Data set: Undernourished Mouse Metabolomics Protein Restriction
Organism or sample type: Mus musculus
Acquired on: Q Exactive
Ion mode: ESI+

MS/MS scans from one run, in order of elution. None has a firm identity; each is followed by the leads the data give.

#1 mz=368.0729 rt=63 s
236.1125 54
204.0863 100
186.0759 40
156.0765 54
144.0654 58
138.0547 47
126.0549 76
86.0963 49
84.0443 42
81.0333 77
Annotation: Fragments with one fitting formula: 156.0765 C6H10N3O2+, 144.0654 C6H10NO3+, 138.0547 C7H8NO2+, 126.0549 C6H8NO2+, 86.0963 C5H12N+, 84.0443 C4H6NO+, 81.0333 C5H5O+. Formula candidates: C11H16N5NaO6P+ 0.35.

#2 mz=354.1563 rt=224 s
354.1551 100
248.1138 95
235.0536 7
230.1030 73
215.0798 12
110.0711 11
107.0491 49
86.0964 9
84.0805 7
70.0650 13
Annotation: Fragments with one fitting formula: 110.0711 C5H8N3+, 107.0491 C7H7O+, 86.0964 C5H12N+, 84.0805 C5H10N+, 70.0650 C4H8N+. Formula candidates: C18H20N5O3+ 0.33.

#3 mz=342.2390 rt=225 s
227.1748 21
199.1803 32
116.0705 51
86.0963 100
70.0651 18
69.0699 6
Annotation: [M+H]+ of C17H31N3O4; a weak lead is Ile-Ile-Pro, CCC(C)C(N)C(=O)NC(C(=O)N1CCCC1C(=O)O)C(C)CC or something close to it. Likely class: Carboxylic acids and derivatives.
Possible structures for C17H31N3O4 [M+H]+ (probability): Ile-Ile-Pro, CCC(C)C(N)C(=O)NC(C(=O)N1CCCC1C(=O)O)C(C)CC, p=0.25; Ile-Leu-Pro, CCC(C)C(N)C(=O)NC(CC(C)C)C(=O)N1CCCC1C(=O)O, p=0.08; Leu-Ile-Pro, CCC(C)C(NC(=O)C(N)CC(C)C)C(=O)N1CCCC1C(=O)O, p=0.05; Leu-Leu-Pro, CC(C)CC(N)C(=O)NC(CC(C)C)C(=O)N1CCCC1C(=O)O, p=0.05; other, p=0.57
Fragment ions: 69.0699 = C5H9+; 70.0651 = C4H8N+; 86.0963 = C5H12N+; 116.0705 = C5H10NO2+; 199.1803 = C11H23N2O+; 227.1748 = C12H23N2O2+

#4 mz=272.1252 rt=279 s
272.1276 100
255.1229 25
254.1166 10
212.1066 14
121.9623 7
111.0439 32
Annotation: Fragments with one fitting formula: 111.0439 C6H7O2+. Formula candidates: C14H19NNaO3+ 0.11.

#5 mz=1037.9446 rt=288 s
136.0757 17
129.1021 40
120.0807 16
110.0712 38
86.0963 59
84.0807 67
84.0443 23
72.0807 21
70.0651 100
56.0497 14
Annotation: Fragments with one fitting formula: 136.0757 C8H10NO+, 129.1021 C6H13N2O+, 120.0807 C8H10N+, 110.0712 C5H8N3+, 86.0963 C5H12N+, 84.0807 C5H10N+, 84.0443 C4H6NO+, 72.0807 C4H10N+, 70.0651 C4H8N+, 56.0497 C3H6N+.

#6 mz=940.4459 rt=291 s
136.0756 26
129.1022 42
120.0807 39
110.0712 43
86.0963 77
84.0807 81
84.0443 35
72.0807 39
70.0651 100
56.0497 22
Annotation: Fragments with one fitting formula: 136.0756 C8H10NO+, 129.1022 C6H13N2O+, 120.0807 C8H10N+, 110.0712 C5H8N3+, 86.0963 C5H12N+, 84.0807 C5H10N+, 84.0443 C4H6NO+, 72.0807 C4H10N+, 70.0651 C4H8N+, 56.0497 C3H6N+.

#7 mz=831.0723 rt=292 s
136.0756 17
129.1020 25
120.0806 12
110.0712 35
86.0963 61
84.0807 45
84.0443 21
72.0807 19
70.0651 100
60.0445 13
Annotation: Fragments with one fitting formula: 136.0756 C8H10NO+, 129.1020 C6H13N2O+, 120.0806 C8H10N+, 110.0712 C5H8N3+, 86.0963 C5H12N+, 84.0807 C5H10N+, 84.0443 C4H6NO+, 72.0807 C4H10N+, 70.0651 C4H8N+, 60.0445 C2H6NO+.

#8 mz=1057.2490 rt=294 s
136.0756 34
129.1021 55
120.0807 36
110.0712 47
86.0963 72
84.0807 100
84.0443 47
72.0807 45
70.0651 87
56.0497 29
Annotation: Fragments with one fitting formula: 136.0756 C8H10NO+, 129.1021 C6H13N2O+, 120.0807 C8H10N+, 110.0712 C5H8N3+, 86.0963 C5H12N+, 84.0807 C5H10N+, 84.0443 C4H6NO+, 72.0807 C4H10N+, 70.0651 C4H8N+, 56.0497 C3H6N+.

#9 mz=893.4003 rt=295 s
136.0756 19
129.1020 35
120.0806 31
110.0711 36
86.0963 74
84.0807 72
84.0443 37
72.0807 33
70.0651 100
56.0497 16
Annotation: Fragments with one fitting formula: 136.0756 C8H10NO+, 129.1020 C6H13N2O+, 120.0806 C8H10N+, 110.0711 C5H8N3+, 86.0963 C5H12N+, 84.0807 C5H10N+, 84.0443 C4H6NO+, 72.0807 C4H10N+, 70.0651 C4H8N+, 56.0497 C3H6N+.

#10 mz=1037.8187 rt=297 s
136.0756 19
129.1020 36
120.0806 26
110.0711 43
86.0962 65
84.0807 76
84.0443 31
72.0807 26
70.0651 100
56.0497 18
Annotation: Fragments with one fitting formula: 136.0756 C8H10NO+, 129.1020 C6H13N2O+, 120.0806 C8H10N+, 110.0711 C5H8N3+, 86.0962 C5H12N+, 84.0807 C5H10N+, 84.0443 C4H6NO+, 72.0807 C4H10N+, 70.0651 C4H8N+, 56.0497 C3H6N+.

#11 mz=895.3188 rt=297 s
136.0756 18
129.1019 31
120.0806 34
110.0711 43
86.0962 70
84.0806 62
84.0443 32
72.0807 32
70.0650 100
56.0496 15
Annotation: Fragments with one fitting formula: 136.0756 C8H10NO+, 129.1019 C6H13N2O+, 120.0806 C8H10N+, 110.0711 C5H8N3+, 86.0962 C5H12N+, 84.0806 C5H10N+, 84.0443 C4H6NO+, 72.0807 C4H10N+, 70.0650 C4H8N+, 56.0496 C3H6N+.

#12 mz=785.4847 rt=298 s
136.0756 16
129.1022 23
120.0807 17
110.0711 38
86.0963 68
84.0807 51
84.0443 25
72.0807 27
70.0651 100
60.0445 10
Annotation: Fragments with one fitting formula: 136.0756 C8H10NO+, 129.1022 C6H13N2O+, 120.0807 C8H10N+, 110.0711 C5H8N3+, 86.0963 C5H12N+, 84.0807 C5H10N+, 84.0443 C4H6NO+, 72.0807 C4H10N+, 70.0651 C4H8N+, 60.0445 C2H6NO+.

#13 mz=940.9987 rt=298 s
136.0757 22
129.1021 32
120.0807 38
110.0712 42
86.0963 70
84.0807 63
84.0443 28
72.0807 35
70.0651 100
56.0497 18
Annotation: Fragments with one fitting formula: 136.0757 C8H10NO+, 129.1021 C6H13N2O+, 120.0807 C8H10N+, 110.0712 C5H8N3+, 86.0963 C5H12N+, 84.0807 C5H10N+, 84.0443 C4H6NO+, 72.0807 C4H10N+, 70.0651 C4H8N+, 56.0497 C3H6N+.

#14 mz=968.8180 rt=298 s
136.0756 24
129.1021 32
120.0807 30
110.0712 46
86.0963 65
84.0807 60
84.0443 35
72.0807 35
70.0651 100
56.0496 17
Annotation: Fragments with one fitting formula: 136.0756 C8H10NO+, 129.1021 C6H13N2O+, 120.0807 C8H10N+, 110.0712 C5H8N3+, 86.0963 C5H12N+, 84.0807 C5H10N+, 84.0443 C4H6NO+, 72.0807 C4H10N+, 70.0651 C4H8N+, 56.0496 C3H6N+.

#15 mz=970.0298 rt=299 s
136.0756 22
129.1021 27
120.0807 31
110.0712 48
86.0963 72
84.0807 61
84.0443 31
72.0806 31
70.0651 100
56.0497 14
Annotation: Fragments with one fitting formula: 136.0756 C8H10NO+, 129.1021 C6H13N2O+, 120.0807 C8H10N+, 110.0712 C5H8N3+, 86.0963 C5H12N+, 84.0807 C5H10N+, 84.0443 C4H6NO+, 72.0806 C4H10N+, 70.0651 C4H8N+, 56.0497 C3H6N+.

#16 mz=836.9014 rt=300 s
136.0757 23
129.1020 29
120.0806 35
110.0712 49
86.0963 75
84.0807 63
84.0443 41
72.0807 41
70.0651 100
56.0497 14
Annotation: Fragments with one fitting formula: 136.0757 C8H10NO+, 129.1020 C6H13N2O+, 120.0806 C8H10N+, 110.0712 C5H8N3+, 86.0963 C5H12N+, 84.0807 C5H10N+, 84.0443 C4H6NO+, 72.0807 C4H10N+, 70.0651 C4H8N+, 56.0497 C3H6N+.

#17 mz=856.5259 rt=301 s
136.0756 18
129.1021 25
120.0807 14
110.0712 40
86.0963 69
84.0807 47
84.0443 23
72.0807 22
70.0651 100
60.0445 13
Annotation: Fragments with one fitting formula: 136.0756 C8H10NO+, 129.1021 C6H13N2O+, 120.0807 C8H10N+, 110.0712 C5H8N3+, 86.0963 C5H12N+, 84.0807 C5H10N+, 84.0443 C4H6NO+, 72.0807 C4H10N+, 70.0651 C4H8N+, 60.0445 C2H6NO+.

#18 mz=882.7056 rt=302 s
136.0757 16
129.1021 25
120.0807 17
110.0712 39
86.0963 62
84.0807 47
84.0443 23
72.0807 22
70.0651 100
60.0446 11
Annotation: Fragments with one fitting formula: 136.0757 C8H10NO+, 129.1021 C6H13N2O+, 120.0807 C8H10N+, 110.0712 C5H8N3+, 86.0963 C5H12N+, 84.0807 C5H10N+, 84.0443 C4H6NO+, 72.0807 C4H10N+, 70.0651 C4H8N+, 60.0446 C2H6NO+.

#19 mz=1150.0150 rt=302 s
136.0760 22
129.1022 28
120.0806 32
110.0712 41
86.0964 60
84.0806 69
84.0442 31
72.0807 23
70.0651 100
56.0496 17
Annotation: Fragments with one fitting formula: 136.0760 C8H10NO+, 129.1022 C6H13N2O+, 120.0806 C8H10N+, 110.0712 C5H8N3+, 86.0964 C5H12N+, 84.0806 C5H10N+, 84.0442 C4H6NO+, 72.0807 C4H10N+, 70.0651 C4H8N+, 56.0496 C3H6N+.

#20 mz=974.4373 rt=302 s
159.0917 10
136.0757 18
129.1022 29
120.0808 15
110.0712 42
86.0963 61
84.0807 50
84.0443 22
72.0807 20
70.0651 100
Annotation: Fragments with one fitting formula: 159.0917 C10H11N2+, 136.0757 C8H10NO+, 129.1022 C6H13N2O+, 120.0808 C8H10N+, 110.0712 C5H8N3+, 86.0963 C5H12N+, 84.0807 C5H10N+, 84.0443 C4H6NO+, 72.0807 C4H10N+, 70.0651 C4H8N+.

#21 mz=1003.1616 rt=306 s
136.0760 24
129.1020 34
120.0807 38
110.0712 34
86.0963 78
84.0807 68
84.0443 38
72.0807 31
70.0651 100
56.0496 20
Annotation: Fragments with one fitting formula: 136.0760 C8H10NO+, 129.1020 C6H13N2O+, 120.0807 C8H10N+, 110.0712 C5H8N3+, 86.0963 C5H12N+, 84.0807 C5H10N+, 84.0443 C4H6NO+, 72.0807 C4H10N+, 70.0651 C4H8N+, 56.0496 C3H6N+.

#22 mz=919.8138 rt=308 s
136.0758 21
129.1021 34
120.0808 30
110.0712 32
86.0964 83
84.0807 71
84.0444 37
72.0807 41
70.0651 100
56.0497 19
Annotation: Fragments with one fitting formula: 136.0758 C8H10NO+, 129.1021 C6H13N2O+, 120.0808 C8H10N+, 110.0712 C5H8N3+, 86.0964 C5H12N+, 84.0807 C5H10N+, 84.0444 C4H6NO+, 72.0807 C4H10N+, 70.0651 C4H8N+, 56.0497 C3H6N+.

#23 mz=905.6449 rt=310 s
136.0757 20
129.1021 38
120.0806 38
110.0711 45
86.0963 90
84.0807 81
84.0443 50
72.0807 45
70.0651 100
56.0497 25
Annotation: Fragments with one fitting formula: 136.0757 C8H10NO+, 129.1021 C6H13N2O+, 120.0806 C8H10N+, 110.0711 C5H8N3+, 86.0963 C5H12N+, 84.0807 C5H10N+, 84.0443 C4H6NO+, 72.0807 C4H10N+, 70.0651 C4H8N+, 56.0497 C3H6N+.

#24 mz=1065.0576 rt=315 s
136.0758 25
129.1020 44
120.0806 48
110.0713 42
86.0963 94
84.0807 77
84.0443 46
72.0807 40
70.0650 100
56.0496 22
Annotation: Fragments with one fitting formula: 136.0758 C8H10NO+, 129.1020 C6H13N2O+, 120.0806 C8H10N+, 110.0713 C5H8N3+, 86.0963 C5H12N+, 84.0807 C5H10N+, 84.0443 C4H6NO+, 72.0807 C4H10N+, 70.0650 C4H8N+, 56.0496 C3H6N+.

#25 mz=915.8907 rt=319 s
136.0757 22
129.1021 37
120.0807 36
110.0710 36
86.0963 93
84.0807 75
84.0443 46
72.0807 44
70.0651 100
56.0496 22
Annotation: Fragments with one fitting formula: 136.0757 C8H10NO+, 129.1021 C6H13N2O+, 120.0807 C8H10N+, 110.0710 C5H8N3+, 86.0963 C5H12N+, 84.0807 C5H10N+, 84.0443 C4H6NO+, 72.0807 C4H10N+, 70.0651 C4H8N+, 56.0496 C3H6N+.

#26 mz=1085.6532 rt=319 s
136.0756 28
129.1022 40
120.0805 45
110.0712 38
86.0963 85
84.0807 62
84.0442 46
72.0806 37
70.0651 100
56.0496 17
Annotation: Fragments with one fitting formula: 136.0756 C8H10NO+, 129.1022 C6H13N2O+, 120.0805 C8H10N+, 110.0712 C5H8N3+, 86.0963 C5H12N+, 84.0807 C5H10N+, 84.0442 C4H6NO+, 72.0806 C4H10N+, 70.0651 C4H8N+, 56.0496 C3H6N+.

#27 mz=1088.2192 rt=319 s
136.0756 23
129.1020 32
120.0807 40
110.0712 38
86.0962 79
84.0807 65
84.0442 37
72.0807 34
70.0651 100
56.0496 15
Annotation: Fragments with one fitting formula: 136.0756 C8H10NO+, 129.1020 C6H13N2O+, 120.0807 C8H10N+, 110.0712 C5H8N3+, 86.0962 C5H12N+, 84.0807 C5H10N+, 84.0442 C4H6NO+, 72.0807 C4H10N+, 70.0651 C4H8N+, 56.0496 C3H6N+.

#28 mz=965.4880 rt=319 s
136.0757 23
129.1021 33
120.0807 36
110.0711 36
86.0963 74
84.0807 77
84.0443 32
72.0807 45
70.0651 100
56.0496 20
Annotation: Fragments with one fitting formula: 136.0757 C8H10NO+, 129.1021 C6H13N2O+, 120.0807 C8H10N+, 110.0711 C5H8N3+, 86.0963 C5H12N+, 84.0807 C5H10N+, 84.0443 C4H6NO+, 72.0807 C4H10N+, 70.0651 C4H8N+, 56.0496 C3H6N+.

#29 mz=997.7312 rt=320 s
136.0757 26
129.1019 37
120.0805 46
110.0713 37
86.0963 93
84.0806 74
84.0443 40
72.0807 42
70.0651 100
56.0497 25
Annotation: Fragments with one fitting formula: 136.0757 C8H10NO+, 129.1019 C6H13N2O+, 120.0805 C8H10N+, 110.0713 C5H8N3+, 86.0963 C5H12N+, 84.0806 C5H10N+, 84.0443 C4H6NO+, 72.0807 C4H10N+, 70.0651 C4H8N+, 56.0497 C3H6N+.

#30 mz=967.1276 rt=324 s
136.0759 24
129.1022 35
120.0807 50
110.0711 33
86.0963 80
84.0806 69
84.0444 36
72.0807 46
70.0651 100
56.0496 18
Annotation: Fragments with one fitting formula: 136.0759 C8H10NO+, 129.1022 C6H13N2O+, 120.0807 C8H10N+, 110.0711 C5H8N3+, 86.0963 C5H12N+, 84.0806 C5H10N+, 84.0444 C4H6NO+, 72.0807 C4H10N+, 70.0651 C4H8N+, 56.0496 C3H6N+.
